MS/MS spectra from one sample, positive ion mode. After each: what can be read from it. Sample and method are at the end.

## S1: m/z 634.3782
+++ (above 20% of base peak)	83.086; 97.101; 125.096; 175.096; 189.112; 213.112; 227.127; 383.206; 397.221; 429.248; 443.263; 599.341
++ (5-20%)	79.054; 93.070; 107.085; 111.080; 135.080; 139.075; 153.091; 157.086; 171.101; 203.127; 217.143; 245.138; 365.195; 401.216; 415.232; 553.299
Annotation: C31H56NO12+; most likely C31H52O12 as [M+NH4]+. No structure assigned. RT = 5.8 min.
Fragment ions: 79.054 = C6H7+; 83.086 = C6H11+; 93.070 = C7H9+; 97.101 = C7H13+; 107.085 = C8H11+; 111.080 = C7H11O+; 139.075 = C8H11O2+; 153.091 = C9H13O2+; 157.086 = C8H13O3+; 171.101 = C9H15O3+; 175.096 = C8H15O4+; 189.112 = C9H17O4+; 203.127 = C10H19O4+; 213.112 = C11H17O4+; 217.143 = C11H21O4+; 227.127 = C12H19O4+; 245.138 = C12H21O5+; 383.206 = C20H31O7+; 397.221 = C21H33O7+; 401.216 = C20H33O8+; 415.232 = C21H35O8+; 429.248 = C22H37O8+; 443.263 = C23H39O8+; 553.299 = C29H45O10+ (C2H11NO2 lost); 599.341 = C31H51O11+ (H2O + NH3 lost)

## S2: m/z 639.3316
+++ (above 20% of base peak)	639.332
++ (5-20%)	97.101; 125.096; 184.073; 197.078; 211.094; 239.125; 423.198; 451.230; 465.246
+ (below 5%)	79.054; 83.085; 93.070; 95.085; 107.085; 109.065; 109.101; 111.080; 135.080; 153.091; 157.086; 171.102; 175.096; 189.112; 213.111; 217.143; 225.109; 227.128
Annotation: Ranked ion formulas (unconfirmed): C31H52NaO12+ 0.09. Small ions: 171.102 C9H15O3+, 109.101 C8H13+, 107.085 C8H11+, 97.101 C7H13+, 95.085 C7H11+, 93.070 C7H9+, 83.085 C6H11+, 79.054 C6H7+. RT = 5.8 min

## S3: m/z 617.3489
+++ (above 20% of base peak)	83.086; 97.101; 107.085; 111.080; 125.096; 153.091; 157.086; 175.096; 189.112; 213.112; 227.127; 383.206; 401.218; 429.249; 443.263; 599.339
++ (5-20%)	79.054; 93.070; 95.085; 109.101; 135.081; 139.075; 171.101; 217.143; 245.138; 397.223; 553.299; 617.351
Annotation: Ion formula probably C31H53O12+. RT = 5.8 min.
Fragment ions: 79.054 = C6H7+; 83.086 = C6H11+; 93.070 = C7H9+; 95.085 = C7H11+; 97.101 = C7H13+; 107.085 = C8H11+; 109.101 = C8H13+; 111.080 = C7H11O+; 139.075 = C8H11O2+; 153.091 = C9H13O2+; 157.086 = C8H13O3+; 171.101 = C9H15O3+; 175.096 = C8H15O4+; 189.112 = C9H17O4+; 213.112 = C11H17O4+; 217.143 = C11H21O4+; 227.127 = C12H19O4+; 245.138 = C12H21O5+; 383.206 = C20H31O7+; 397.223 = C21H33O7+; 401.218 = C20H33O8+; 429.249 = C22H37O8+; 443.263 = C23H39O8+; 553.299 = C29H45O10+ (C2H8O2 lost); 599.339 = C31H51O11+ (H2O lost); 617.351 = C31H53O12+ (precursor)

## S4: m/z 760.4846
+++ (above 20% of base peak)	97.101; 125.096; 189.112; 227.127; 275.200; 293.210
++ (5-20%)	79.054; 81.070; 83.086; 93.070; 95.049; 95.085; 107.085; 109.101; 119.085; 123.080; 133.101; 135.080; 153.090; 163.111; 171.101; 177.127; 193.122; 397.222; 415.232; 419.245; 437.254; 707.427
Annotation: C39H70NO13+; most likely C39H66O13 as [M+NH4]+. No structure assigned. RT = 5.8 min.
Fragment ions: 79.054 = C6H7+; 81.070 = C6H9+; 83.086 = C6H11+; 93.070 = C7H9+; 95.049 = C6H7O+; 95.085 = C7H11+; 97.101 = C7H13+; 107.085 = C8H11+; 109.101 = C8H13+; 119.085 = C9H11+; 153.090 = C9H13O2+; 163.111 = C11H15O+; 171.101 = C9H15O3+; 177.127 = C12H17O+; 189.112 = C9H17O4+; 193.122 = C12H17O2+; 227.127 = C12H19O4+; 275.200 = C18H27O2+; 293.210 = C18H29O3+; 397.222 = C21H33O7+; 415.232 = C21H35O8+; 437.254 = C24H37O7+

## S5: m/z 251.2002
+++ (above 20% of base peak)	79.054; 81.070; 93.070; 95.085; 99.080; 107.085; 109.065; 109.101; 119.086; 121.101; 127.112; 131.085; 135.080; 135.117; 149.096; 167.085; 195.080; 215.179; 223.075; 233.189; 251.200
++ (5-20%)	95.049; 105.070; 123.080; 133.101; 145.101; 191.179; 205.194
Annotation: The ion is C16H27O2+. RT = 5.8 min.
Fragment ions: 79.054 = C6H7+; 81.070 = C6H9+; 93.070 = C7H9+; 95.049 = C6H7O+; 95.085 = C7H11+; 99.080 = C6H11O+; 105.070 = C8H9+; 107.085 = C8H11+; 109.065 = C7H9O+; 109.101 = C8H13+; 119.086 = C9H11+; 127.112 = C8H15O+; 131.085 = C10H11+; 135.117 = C10H15+; 149.096 = C10H13O+; 191.179 = C14H23+ (C2H4O2 lost); 205.194 = C15H25+ (CH2O2 lost); 215.179 = C16H23+ (2 H2O lost); 233.189 = C16H25O+ (H2O lost); 251.200 = C16H27O2+ (precursor)

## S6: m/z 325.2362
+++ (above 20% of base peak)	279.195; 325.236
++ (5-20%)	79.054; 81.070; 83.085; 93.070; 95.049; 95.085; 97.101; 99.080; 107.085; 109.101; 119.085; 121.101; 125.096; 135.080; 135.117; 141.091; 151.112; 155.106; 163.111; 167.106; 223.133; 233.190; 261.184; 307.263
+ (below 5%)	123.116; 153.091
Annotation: Tentatively the lipid FA 17:3;O2 ethyl ester (C19H32O4, [M+H]+). RT = 5.8 min.
Fragment ions: 79.054 = C6H7+; 81.070 = C6H9+; 83.085 = C6H11+; 93.070 = C7H9+; 95.049 = C6H7O+; 95.085 = C7H11+; 97.101 = C7H13+; 99.080 = C6H11O+; 107.085 = C8H11+; 109.101 = C8H13+; 119.085 = C9H11+; 123.116 = C9H15+; 135.117 = C10H15+; 141.091 = C8H13O2+; 151.112 = C10H15O+; 153.091 = C9H13O2+; 155.106 = C9H15O2+; 163.111 = C11H15O+; 167.106 = C10H15O2+; 223.133 = C13H19O3+; 233.190 = C16H25O+ (C3H8O3 lost); 261.184 = C17H25O2+ (C2H8O2 lost); 279.195 = C17H27O3+ (C2H6O lost); 325.236 = C19H33O4+ (precursor)

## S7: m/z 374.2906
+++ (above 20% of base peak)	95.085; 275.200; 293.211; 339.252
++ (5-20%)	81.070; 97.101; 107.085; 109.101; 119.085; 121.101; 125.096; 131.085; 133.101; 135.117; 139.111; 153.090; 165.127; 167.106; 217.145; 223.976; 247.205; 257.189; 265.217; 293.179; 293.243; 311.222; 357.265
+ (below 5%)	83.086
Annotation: C20H40NO5+; most likely C20H36O5 as [M+NH4]+. No structure assigned. RT = 5.9 min.
Fragment ions: 81.070 = C6H9+; 83.086 = C6H11+; 95.085 = C7H11+; 97.101 = C7H13+; 107.085 = C8H11+; 109.101 = C8H13+; 119.085 = C9H11+; 131.085 = C10H11+; 135.117 = C10H15+; 139.111 = C9H15O+; 153.090 = C9H13O2+; 165.127 = C11H17O+; 167.106 = C10H15O2+; 247.205 = C17H27O+; 257.189 = C18H25O+; 265.217 = C17H29O2+; 275.200 = C18H27O2+ (C2H13NO3 lost); 293.211 = C18H29O3+ (C2H11NO2 lost); 311.222 = C18H31O4+ (C2H9NO lost); 339.252 = C20H35O4+ (H2O + NH3 lost); 357.265 = C20H37O5+ (NH3 lost)

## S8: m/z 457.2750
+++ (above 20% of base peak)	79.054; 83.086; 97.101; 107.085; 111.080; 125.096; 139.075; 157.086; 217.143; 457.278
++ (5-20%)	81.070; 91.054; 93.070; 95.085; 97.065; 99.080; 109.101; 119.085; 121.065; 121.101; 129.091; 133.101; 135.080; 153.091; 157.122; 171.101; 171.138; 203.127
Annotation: Small ions: 157.086 C8H13O3+, 119.085 C9H11+, 111.080 C7H11O+, 109.101 C8H13+, 107.085 C8H11+, 97.101 C7H13+, 95.085 C7H11+, 93.070 C7H9+, 91.054 C7H7+, 83.086 C6H11+, 81.070 C6H9+, 79.054 C6H7+. RT = 5.9 min

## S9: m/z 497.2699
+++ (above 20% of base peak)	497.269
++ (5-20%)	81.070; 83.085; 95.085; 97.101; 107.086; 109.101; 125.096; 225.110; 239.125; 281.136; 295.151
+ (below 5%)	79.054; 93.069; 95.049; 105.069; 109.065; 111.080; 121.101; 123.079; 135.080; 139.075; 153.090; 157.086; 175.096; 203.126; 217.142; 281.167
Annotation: C24H42NaO9+; most likely C24H42O9 as [M+Na]+. No structure assigned. RT = 5.9 min.
Fragment ions: 79.054 = C6H7+; 81.070 = C6H9+; 83.085 = C6H11+; 93.069 = C7H9+; 95.049 = C6H7O+; 95.085 = C7H11+; 97.101 = C7H13+; 105.069 = C8H9+; 107.086 = C8H11+; 109.065 = C7H9O+; 109.101 = C8H13+; 111.080 = C7H11O+; 139.075 = C8H11O2+; 153.090 = C9H13O2+; 157.086 = C8H13O3+; 175.096 = C8H15O4+; 217.142 = C11H21O4+; 225.110 = C10H18NaO4+; 239.125 = C11H20NaO4+; 281.136 = C13H22NaO5+; 295.151 = C14H24NaO5+; 497.269 = C24H42NaO9+ (precursor)

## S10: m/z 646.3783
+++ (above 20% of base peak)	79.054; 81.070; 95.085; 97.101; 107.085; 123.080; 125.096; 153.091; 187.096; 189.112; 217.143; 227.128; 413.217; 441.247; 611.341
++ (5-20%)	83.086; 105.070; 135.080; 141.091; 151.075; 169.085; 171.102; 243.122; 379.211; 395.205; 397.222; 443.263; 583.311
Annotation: C32H56NO12+; most likely C32H52O12 as [M+NH4]+. No structure assigned. RT = 5.9 min.
Fragment ions: 79.054 = C6H7+; 81.070 = C6H9+; 83.086 = C6H11+; 95.085 = C7H11+; 97.101 = C7H13+; 105.070 = C8H9+; 107.085 = C8H11+; 141.091 = C8H13O2+; 151.075 = C9H11O2+; 153.091 = C9H13O2+; 169.085 = C9H13O3+; 171.102 = C9H15O3+; 187.096 = C9H15O4+; 189.112 = C9H17O4+; 217.143 = C11H21O4+; 227.128 = C12H19O4+; 243.122 = C12H19O5+; 379.211 = C21H31O6+; 395.205 = C21H31O7+; 397.222 = C21H33O7+; 413.217 = C21H33O8+; 441.247 = C23H37O8+; 443.263 = C23H39O8+; 583.311 = C30H47O11+ (C2H9NO lost); 611.341 = C32H51O11+ (H2O + NH3 lost)

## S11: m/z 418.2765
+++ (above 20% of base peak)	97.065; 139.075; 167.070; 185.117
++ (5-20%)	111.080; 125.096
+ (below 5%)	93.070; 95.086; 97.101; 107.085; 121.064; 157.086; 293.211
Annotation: Small ions: 111.080 C7H11O+, 97.065 C6H9O+. RT = 5.9 min

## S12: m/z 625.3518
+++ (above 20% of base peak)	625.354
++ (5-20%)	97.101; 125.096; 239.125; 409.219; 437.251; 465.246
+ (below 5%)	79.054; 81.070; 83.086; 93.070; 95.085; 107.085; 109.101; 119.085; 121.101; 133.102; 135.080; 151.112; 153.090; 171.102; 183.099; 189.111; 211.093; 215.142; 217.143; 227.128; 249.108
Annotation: C31H54NaO11+; most likely C31H54O11 as [M+Na]+. No structure assigned. Another ion of the same compound would help confirm this. RT = 5.9 min.
Fragment ions: 79.054 = C6H7+; 81.070 = C6H9+; 83.086 = C6H11+; 93.070 = C7H9+; 95.085 = C7H11+; 97.101 = C7H13+; 107.085 = C8H11+; 109.101 = C8H13+; 119.085 = C9H11+; 151.112 = C10H15O+; 153.090 = C9H13O2+; 171.102 = C9H15O3+; 183.099 = C8H16NaO3+; 189.111 = C9H17O4+; 211.093 = C9H16NaO4+; 215.142 = C15H19O+; 217.143 = C11H21O4+; 227.128 = C12H19O4+; 239.125 = C11H20NaO4+; 249.108 = C12H18NaO4+; 409.219 = C20H34NaO7+; 465.246 = C23H38NaO8+; 625.354 = C31H54NaO11+ (precursor)

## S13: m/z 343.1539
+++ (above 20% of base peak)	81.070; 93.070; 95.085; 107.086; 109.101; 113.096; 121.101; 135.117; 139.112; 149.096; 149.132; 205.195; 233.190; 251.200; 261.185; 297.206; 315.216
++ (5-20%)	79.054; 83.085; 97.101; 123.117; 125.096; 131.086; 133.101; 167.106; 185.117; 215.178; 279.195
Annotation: Ion formula probably C20H23O5+. A better scan would help confirm this. RT = 5.9 min.
Fragment ions: 79.054 = C6H7+; 81.070 = C6H9+; 83.085 = C6H11+; 93.070 = C7H9+; 95.085 = C7H11+; 97.101 = C7H13+; 107.086 = C8H11+; 109.101 = C8H13+; 113.096 = C7H13O+; 123.117 = C9H15+; 131.086 = C10H11+; 135.117 = C10H15+; 139.112 = C9H15O+; 149.096 = C10H13O+; 149.132 = C11H17+; 167.106 = C10H15O2+; 185.117 = C10H17O3+

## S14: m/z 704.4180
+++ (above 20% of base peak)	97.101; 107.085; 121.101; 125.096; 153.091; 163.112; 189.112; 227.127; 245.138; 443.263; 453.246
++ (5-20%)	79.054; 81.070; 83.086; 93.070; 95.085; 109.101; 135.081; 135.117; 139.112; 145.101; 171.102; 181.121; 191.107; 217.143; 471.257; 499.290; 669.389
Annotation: Ranked ion formulas (unconfirmed): C35H62NO13+ 0.15. Small ions: 171.102 C9H15O3+, 145.101 C11H13+, 139.112 C9H15O+, 135.117 C10H15+, 109.101 C8H13+, 107.085 C8H11+, 97.101 C7H13+, 95.085 C7H11+, 93.070 C7H9+, 83.086 C6H11+, 81.070 C6H9+, 79.054 C6H7+. RT = 6.0 min

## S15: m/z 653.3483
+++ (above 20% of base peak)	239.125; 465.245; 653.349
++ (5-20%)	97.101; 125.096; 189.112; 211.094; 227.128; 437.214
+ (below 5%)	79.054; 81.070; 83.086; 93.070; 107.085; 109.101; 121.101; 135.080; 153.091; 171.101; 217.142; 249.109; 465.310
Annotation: Ion formula probably C32H54NaO12+. RT = 6.0 min.
Structure candidates for C32H54O12 [M+Na]+, most likely first: 11% CCOC(=O)CCCCCCCC(=O)OCC(COC(=O)CCCCCCCC(=O)O)OC(=O)CCCCCCCC(=O)O (in silico); 89% something else
Fragment ions: 79.054 = C6H7+; 81.070 = C6H9+; 83.086 = C6H11+; 97.101 = C7H13+; 107.085 = C8H11+; 153.091 = C9H13O2+; 171.101 = C9H15O3+; 189.112 = C9H17O4+; 211.094 = C9H16NaO4+; 217.142 = C11H21O4+; 227.128 = C12H19O4+; 239.125 = C11H20NaO4+; 249.109 = C12H18NaO4+; 465.245 = C23H38NaO8+; 653.349 = C32H54NaO12+ (precursor)

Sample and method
Study organism: Homo sapiens
Mass spectrometer: Q Exactive
Material: surface swab
Setting: house
Extract: ethanol
Study: Homechem LCMS data
Accession: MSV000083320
